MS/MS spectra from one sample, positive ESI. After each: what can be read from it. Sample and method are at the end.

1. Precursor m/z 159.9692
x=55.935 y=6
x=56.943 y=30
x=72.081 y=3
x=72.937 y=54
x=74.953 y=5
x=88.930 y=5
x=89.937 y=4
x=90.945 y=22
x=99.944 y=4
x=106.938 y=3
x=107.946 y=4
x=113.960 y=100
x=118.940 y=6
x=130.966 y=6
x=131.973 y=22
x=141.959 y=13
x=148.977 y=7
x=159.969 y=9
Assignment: Likely inorganic or metal-containing ion. Estimated probability 0.80. Eluted at 329 s.

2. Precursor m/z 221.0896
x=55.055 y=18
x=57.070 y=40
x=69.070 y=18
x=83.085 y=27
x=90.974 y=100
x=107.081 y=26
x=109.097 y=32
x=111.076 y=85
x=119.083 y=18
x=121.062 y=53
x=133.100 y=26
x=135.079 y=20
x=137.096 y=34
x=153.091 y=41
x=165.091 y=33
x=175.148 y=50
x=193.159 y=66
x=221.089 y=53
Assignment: Ion formula probably C9H14N2NaO3+. This ion alone may not settle the call. Eluted at 323 s.

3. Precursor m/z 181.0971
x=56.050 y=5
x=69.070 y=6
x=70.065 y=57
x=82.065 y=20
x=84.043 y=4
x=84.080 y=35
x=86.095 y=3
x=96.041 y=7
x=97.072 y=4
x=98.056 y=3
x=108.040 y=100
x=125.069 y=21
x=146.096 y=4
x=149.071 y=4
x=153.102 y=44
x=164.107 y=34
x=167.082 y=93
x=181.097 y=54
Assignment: Ion formula probably C9H13N2O2+. Estimated probability 0.78. Eluted at 257 s.
Assigned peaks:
56.050 C3H6N+
69.070 C5H9+
70.065 C4H8N+
82.065 C5H8N+
84.080 C5H10N+
149.071 C8H9N2O+
153.102 C8H13N2O+
167.082 C8H11N2O2+
181.097 C9H13N2O2+ precursor

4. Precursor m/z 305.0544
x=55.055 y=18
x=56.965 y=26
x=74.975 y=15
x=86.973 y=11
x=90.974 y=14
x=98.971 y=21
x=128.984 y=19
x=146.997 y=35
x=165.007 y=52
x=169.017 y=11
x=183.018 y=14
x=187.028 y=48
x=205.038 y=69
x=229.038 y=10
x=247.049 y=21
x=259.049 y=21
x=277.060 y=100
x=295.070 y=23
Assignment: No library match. Formula: undetermined. Precursor loses CO to 277.060, CH2O2 to 259.049. Eluted at 242 s.

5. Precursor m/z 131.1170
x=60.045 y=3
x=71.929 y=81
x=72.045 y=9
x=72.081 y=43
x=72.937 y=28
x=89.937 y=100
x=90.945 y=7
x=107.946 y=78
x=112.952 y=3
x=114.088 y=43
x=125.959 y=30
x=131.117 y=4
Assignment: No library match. Formula: undetermined. Small ions: 72.081 C4H10N+, 72.045 C3H6NO+. Eluted at 289 s.

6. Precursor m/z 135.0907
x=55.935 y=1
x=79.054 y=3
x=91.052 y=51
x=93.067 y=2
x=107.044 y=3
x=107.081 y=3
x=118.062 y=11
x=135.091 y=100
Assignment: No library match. Formula: undetermined. Small ions: 79.054 C6H7+. Eluted at 235 s.

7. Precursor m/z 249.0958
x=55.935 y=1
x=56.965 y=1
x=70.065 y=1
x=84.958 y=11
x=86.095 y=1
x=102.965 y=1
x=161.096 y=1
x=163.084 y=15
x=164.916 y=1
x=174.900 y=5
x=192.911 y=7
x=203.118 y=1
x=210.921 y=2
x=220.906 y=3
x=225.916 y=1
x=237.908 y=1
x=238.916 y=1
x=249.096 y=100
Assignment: The ion is C9H14N4NaO3+. This ion alone may not settle the call. Eluted at 359 s.

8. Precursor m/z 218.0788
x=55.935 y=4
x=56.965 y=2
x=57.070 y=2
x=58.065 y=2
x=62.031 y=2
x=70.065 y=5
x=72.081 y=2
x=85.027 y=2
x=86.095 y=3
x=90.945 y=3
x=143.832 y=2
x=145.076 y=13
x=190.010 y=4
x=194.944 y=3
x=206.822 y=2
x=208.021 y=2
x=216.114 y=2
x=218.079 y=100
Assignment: The ion is C10H13NNaO3+. This ion alone may not settle the call. Eluted at 328 s.

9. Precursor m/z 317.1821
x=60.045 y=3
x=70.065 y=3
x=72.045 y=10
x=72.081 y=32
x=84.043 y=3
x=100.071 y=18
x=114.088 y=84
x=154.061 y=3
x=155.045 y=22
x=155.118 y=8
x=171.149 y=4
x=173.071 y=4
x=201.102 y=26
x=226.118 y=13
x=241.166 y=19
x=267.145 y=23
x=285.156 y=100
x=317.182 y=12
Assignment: Ion formula probably C13H25N4O5+. Estimated probability 0.66. Eluted at 391 s.
Assigned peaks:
72.045 C3H6NO+
72.081 C4H10N+
155.045 C6H7N2O3+
155.118 C8H15N2O+
171.149 C9H19N2O+
201.102 C12H13N2O+
226.118 C10H16N3O3+
241.166 C11H21N4O2+
267.145 C12H19N4O3+
285.156 C12H21N4O4+
317.182 C13H25N4O5+ precursor

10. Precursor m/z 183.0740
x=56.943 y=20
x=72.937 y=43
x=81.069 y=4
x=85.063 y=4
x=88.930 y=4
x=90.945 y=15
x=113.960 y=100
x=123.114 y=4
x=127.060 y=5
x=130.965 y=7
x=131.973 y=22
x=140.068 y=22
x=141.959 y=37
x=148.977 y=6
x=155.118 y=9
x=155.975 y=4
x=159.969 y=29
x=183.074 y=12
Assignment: Likely inorganic or metal-containing ion. Estimated probability 0.80. Eluted at 358 s.

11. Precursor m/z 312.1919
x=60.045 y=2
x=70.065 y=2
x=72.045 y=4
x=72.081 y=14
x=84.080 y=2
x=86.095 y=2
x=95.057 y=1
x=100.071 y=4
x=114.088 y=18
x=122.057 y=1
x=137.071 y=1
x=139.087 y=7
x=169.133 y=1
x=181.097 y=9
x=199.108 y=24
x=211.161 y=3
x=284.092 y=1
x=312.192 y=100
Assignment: Ion formula probably C15H26N3O4+. Estimated probability 0.65. Eluted at 398 s.
Assigned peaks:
60.045 C2H6NO+
70.065 C4H8N+
72.045 C3H6NO+
72.081 C4H10N+
84.080 C5H10N+
86.095 C5H12N+
137.071 C7H9N2O+
139.087 C7H11N2O+
181.097 C9H13N2O2+
199.108 C9H15N2O3+
312.192 C15H26N3O4+ precursor

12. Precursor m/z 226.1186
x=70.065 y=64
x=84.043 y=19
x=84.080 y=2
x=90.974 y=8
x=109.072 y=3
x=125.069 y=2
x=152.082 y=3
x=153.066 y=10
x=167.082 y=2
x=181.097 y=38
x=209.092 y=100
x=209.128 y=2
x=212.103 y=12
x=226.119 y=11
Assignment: Ion C10H16N3O3+, likely [M+H]+ of C10H15N3O3; structure open. Estimated probability 0.85. Eluted at 276 s.
Assigned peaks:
70.065 C4H8N+
84.043 C4H6NO+
153.066 C7H9N2O2+
181.097 C9H13N2O2+
209.092 C10H13N2O3+
212.103 C9H14N3O3+
226.119 C10H16N3O3+ precursor
Structure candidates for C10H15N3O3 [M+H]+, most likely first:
NC(=O)CCC1NC(=O)C2CCCN2C1=O (in silico): 20%
NC(=O)C1CCC(=O)N2CCCC2C(=O)N1: 4%
NC(=O)C1CCCN1C(=O)C1CCC(=O)N1: 3%
other: 73%

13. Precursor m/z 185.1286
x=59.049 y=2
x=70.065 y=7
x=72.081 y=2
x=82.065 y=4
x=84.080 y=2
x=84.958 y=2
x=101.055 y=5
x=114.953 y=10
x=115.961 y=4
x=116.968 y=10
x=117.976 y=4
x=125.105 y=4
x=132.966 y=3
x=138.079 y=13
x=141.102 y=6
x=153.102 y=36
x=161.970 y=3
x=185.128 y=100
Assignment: Ion formula probably C9H17N2O2+. Estimated probability 0.78. Eluted at 249 s.
Assigned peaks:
59.049 C3H7O+
70.065 C4H8N+
72.081 C4H10N+
82.065 C5H8N+
84.080 C5H10N+
138.079 C7H10N2O+•
141.102 C7H13N2O+
153.102 C8H13N2O+
185.128 C9H17N2O2+ precursor

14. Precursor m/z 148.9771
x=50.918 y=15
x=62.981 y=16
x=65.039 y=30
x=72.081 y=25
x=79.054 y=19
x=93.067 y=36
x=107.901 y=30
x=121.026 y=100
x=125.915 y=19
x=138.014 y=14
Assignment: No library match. Formula: undetermined. Eluted at 284 s.

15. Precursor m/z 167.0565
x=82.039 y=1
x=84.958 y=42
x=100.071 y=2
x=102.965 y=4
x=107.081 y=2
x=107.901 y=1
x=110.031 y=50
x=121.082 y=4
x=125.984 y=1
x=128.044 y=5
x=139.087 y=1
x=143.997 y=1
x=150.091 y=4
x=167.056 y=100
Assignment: Ion formula probably C6H7N4O2+. Eluted at 272 s.

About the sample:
Species: Caenorhabditis elegans
MS platform: Q Exactive HF
Sample metadata: material: spent medium (exo-metabolome); method: positive ion mode; genotype: cest-33 mutant
Dataset: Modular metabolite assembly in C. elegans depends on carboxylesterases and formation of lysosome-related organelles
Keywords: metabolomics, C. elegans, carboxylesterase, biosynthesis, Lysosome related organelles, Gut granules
